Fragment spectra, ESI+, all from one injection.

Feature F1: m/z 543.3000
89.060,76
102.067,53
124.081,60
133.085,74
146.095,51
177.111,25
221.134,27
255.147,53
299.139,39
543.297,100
Small ions: 89.060 C4H9O2+. Retention time: 5.5 min.

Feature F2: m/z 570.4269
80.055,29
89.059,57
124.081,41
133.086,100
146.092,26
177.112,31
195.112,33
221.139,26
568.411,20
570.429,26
Small ions: 146.092 C5H12N3O2+, 89.059 C4H9O2+. Retention time: 5.5 min.

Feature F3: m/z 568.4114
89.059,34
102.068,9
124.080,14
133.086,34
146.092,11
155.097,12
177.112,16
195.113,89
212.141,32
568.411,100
Small ions: 146.092 C5H12N3O2+, 89.059 C4H9O2+. Retention time: 5.6 min.

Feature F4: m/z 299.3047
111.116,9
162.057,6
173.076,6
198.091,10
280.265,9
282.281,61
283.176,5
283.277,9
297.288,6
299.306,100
Composition C18H39N2O+; not identified further. This scan alone may not settle the call. Retention time: 5.6 min.

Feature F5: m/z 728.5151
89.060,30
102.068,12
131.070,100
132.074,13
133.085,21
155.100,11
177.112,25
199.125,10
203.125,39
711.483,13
Ion formula probably C36H74NO13+. The call may need more than this one scan. Retention time: 5.6 min.
Peaks: 89.060 C4H9O2+; 131.070 C6H11O3+
Ranked candidates for C36H70O13 [M+NH4]+: CCCCCCCCCC(=O)OCCOCCOCCOCCOCCOCCOCCOCCOCCOCCOC(=O)CCCCC: 9%; CCCCC(CC)C(=O)OCCOCCOCCOCCOCCOCCOCCOCCOCCOCCOC(=O)C(CC)CCCC: 6%; CCCCCCCC(=O)OCCOCCOCCOCCOCCOCCOCCOCCOCCOCCOC(=O)C(CC)CCCC: 3%; other: 82%

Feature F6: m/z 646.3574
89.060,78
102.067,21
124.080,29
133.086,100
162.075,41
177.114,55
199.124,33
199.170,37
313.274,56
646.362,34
Small ions: 89.060 C4H9O2+. Retention time: 5.7 min.

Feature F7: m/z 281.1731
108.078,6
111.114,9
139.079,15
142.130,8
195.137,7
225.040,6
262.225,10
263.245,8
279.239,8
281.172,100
Ion formula probably C14H26NaO4+. This scan alone may not settle the call. Retention time: 5.7 min.

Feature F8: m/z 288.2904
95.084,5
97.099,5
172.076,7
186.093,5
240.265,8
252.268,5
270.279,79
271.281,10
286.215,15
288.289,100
Ion formula probably C17H38NO2+. Retention time: 5.8 min.
Peaks: 252.268 C17H34N+ (loss of 2 H2O); 270.279 C17H36NO+ (loss of H2O); 288.289 precursor

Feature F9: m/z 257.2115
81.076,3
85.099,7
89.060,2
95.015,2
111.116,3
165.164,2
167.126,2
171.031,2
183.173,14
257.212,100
Ion formula probably C15H29O3+. Retention time: 5.8 min.

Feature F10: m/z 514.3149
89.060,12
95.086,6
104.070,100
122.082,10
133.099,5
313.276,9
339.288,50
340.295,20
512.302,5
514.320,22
Small ions: 104.070 C4H10NO2+, 95.086 C7H11+. Retention time: 5.9 min.

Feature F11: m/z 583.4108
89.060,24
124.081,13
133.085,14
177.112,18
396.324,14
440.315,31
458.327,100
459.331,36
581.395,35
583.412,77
Small ions: 89.060 C4H9O2+. Retention time: 5.9 min.

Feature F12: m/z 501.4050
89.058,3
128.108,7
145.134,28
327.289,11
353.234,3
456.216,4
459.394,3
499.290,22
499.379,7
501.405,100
C31H53N2O3+; most likely C31H52N2O3 as [M+H]+. No structure assigned. Likely class: Steroids and steroid derivatives. Retention time: 5.9 min.
Peaks: 128.108 C7H14NO+; 145.134 C7H17N2O+; 327.289 C20H39O3+; 459.394 C29H51N2O2+ (loss of C2H2O); 501.405 precursor
Ranked candidates: CC(=O)NCCCCCNC(=O)CCC(C)C1CCC2C3CCC4CC(=O)CCC4(C)C3CCC12C as [M+H]+ (in silico): 8%; CC(=O)NCCCCCNC(=O)CCC(C)C1CCC2C3CCC4CC(O)CCC4(C)C3CC(O)C12C as [M+H-H2O]+ (in silico): 4%; CC(=O)NCCCCCNC(=O)CCC(C)C1CCC2C3CC(O)C4CC(O)CCC4(C)C3CCC12C as [M+H-H2O]+ (in silico): 3%; N-acetyl-cadaverine-CDCA, CC(=O)NCCCCCNC(=O)CCC(C)C1CCC2C3C(O)CC4CC(O)CCC4(C)C3CCC12C as [M+H-H2O]+ (in silico): 3%; other: 82%

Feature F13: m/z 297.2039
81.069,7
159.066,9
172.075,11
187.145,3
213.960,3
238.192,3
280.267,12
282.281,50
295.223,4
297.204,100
Small ions: 81.069 C6H9+. Retention time: 5.9 min.

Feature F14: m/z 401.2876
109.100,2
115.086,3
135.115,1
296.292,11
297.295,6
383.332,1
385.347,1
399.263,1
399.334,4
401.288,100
Composition C20H42NaO6+; not identified further. Another ion of the same compound would help confirm this. Retention time: 6.0 min.

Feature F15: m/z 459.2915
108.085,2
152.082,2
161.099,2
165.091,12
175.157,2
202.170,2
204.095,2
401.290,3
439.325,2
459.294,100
Small ions: 165.091 C10H13O2+. Retention time: 6.0 min.

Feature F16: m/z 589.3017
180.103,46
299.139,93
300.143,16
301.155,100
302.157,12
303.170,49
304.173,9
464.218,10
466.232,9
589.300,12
[M+H]+ of C33H40N4O6; a weak lead is C=CC1=C(C)C(Cc2[nH]c(Cc3[nH]c(C=C4NC(=O)C(C)=C4CC)c(C)c3CCC(=O)O)c(CCC(=O)O)c2C)NC1=O or something close to it. Likely class: Tetrapyrroles and derivatives. Retention time: 6.1 min.
Peaks: 180.103 C10H14NO2+; 299.139 C17H19N2O3+; 301.155 C17H21N2O3+; 303.170 C17H23N2O3+; 464.218 C26H30N3O5+; 466.232 C26H32N3O5+; 589.300 precursor

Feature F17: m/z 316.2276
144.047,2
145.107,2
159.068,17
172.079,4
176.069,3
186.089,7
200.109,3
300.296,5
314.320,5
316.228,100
Ion formula probably C20H30NO2+. Retention time: 6.2 min.

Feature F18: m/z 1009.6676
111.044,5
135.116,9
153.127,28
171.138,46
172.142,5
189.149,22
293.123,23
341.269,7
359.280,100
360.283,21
Ion formula probably C52H97O18+. Retention time: 6.4 min.
Peaks: 111.044 C6H7O2+; 135.116 C10H15+; 153.127 C10H17O+; 171.138 C10H19O2+; 189.149 C10H21O3+; 293.123 C12H21O8+; 341.269 C20H37O4+; 359.280 C20H39O5+
Ranked candidates for C26H48O9 [2M+H]+: Rha-C10-C10, CCCCCCCC(CC(=O)O)OC(=O)CC(CCCCCCC)OC1OC(C)C(O)C(O)C1O: 30%; other: 70%

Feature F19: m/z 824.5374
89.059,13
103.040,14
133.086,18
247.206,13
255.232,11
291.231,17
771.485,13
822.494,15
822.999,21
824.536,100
Small ions: 89.059 C4H9O2+. Retention time: 6.4 min.

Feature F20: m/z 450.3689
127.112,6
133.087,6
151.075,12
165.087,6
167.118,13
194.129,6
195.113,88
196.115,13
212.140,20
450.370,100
Ion formula probably C26H48N3O3+. Retention time: 6.7 min.
Peaks: 127.112 C8H15O+; 151.075 C9H11O2+; 167.118 C9H15N2O+; 194.129 C10H16N3O+; 195.113 C10H15N2O2+; 450.370 precursor

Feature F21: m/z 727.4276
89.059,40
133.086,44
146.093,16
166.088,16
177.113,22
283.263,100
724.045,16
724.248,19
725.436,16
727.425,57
Small ions: 89.059 C4H9O2+. Retention time: 6.8 min.

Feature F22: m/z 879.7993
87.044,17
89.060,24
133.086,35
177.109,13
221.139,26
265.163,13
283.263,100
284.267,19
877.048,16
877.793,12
Small ions: 89.060 C4H9O2+, 87.044 C4H7O2+. Retention time: 6.8 min.

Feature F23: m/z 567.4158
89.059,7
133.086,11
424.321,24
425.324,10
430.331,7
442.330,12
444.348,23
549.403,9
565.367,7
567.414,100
C35H55N2O4+; most likely C35H54N2O4 as [M+H]+. No structure assigned. Retention time: 6.8 min.
Peaks: 424.321 C28H42NO2+; 430.331 C27H44NO3+; 442.330 C28H44NO3+; 444.348 C28H46NO3+; 549.403 C35H53N2O3+ (loss of H2O); 567.414 precursor
Ranked candidates for C35H54N2O4 [M+H]+: COc1ccccc1N1CCN(C(=O)CCC(C)C2CCC3C4CCC5CC(O)CCC5(C)C4CC(O)C23C)CC1: 13%; COc1ccccc1N1CCN(C(=O)CCC(C)C2CCC3C4C(O)CC5CC(O)CCC5(C)C4CCC23C)CC1 (in silico): 8%; COc1ccc(N2CCN(C(=O)CCC(C)C3CCC4C5C(O)CC6CC(O)CCC6(C)C5CCC34C)CC2)cc1: 6%; other: 73%

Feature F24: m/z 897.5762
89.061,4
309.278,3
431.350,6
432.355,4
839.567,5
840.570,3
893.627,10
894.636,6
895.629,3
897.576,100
Unknown. Retention time: 6.9 min.

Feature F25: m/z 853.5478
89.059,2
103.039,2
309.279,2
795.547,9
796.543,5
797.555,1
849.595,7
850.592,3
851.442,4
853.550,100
Small ions: 103.039 C4H7O3+, 89.059 C4H9O2+. Retention time: 6.9 min.

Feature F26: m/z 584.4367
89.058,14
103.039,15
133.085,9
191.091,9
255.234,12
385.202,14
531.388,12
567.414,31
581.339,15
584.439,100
Ion formula probably C29H62NO10+. Retention time: 7.0 min.

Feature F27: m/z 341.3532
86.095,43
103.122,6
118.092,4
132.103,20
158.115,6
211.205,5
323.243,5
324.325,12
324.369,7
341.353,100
Ion formula probably C21H45N2O+. Retention time: 7.1 min.

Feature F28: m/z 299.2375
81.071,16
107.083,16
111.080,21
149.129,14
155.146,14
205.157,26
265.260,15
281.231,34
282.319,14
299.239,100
Small ions: 111.080 C7H11O+. Retention time: 7.1 min.

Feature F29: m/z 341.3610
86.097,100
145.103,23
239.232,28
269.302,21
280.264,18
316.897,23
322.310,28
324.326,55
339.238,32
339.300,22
No annotation. Retention time: 7.1 min.

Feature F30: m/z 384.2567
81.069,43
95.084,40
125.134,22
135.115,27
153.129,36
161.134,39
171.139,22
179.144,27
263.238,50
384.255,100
Unassigned. Retention time: 7.1 min.

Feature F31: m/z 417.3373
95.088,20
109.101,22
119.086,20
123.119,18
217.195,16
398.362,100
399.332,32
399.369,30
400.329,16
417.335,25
Composition C27H45O3+; not identified further. Some main peaks are unassigned, so the spectrum may be mixed. Retention time: 7.3 min.

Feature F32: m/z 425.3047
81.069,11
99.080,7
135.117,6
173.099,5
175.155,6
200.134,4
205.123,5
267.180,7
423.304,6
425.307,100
Ion formula probably C28H41O3+. Retention time: 7.3 min.

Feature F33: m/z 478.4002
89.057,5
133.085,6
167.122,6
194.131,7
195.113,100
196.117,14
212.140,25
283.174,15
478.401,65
Ion formula probably C28H52N3O3+. Retention time: 7.3 min.
Peaks: 195.113 C10H15N2O2+; 212.140 C10H18N3O2+; 478.401 precursor

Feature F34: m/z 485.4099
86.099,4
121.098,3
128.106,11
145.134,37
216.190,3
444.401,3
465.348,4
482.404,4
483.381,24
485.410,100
Ion formula probably C31H53N2O2+. Likely class: Steroids and steroid derivatives. Retention time: 7.4 min.
Peaks: 128.106 C7H14NO+; 145.134 C7H17N2O+; 485.410 precursor
Ranked candidates for C31H54N2O3 [M+H-H2O]+: CC(=O)NCCCCCNC(=O)CCC(C)C1CCC2C3CCC4CC(O)CCC4(C)C3CCC12C (in silico): 21%; other: 79%

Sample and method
Source: Homo sapiens
MS platform: maXis impact HD
Preparation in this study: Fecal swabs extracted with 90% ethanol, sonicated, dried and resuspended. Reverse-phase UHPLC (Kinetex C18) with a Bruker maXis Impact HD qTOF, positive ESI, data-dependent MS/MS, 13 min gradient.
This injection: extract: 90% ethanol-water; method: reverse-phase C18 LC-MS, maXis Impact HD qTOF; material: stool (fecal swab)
Dataset: American Gut Phase 1 - Metabolomics
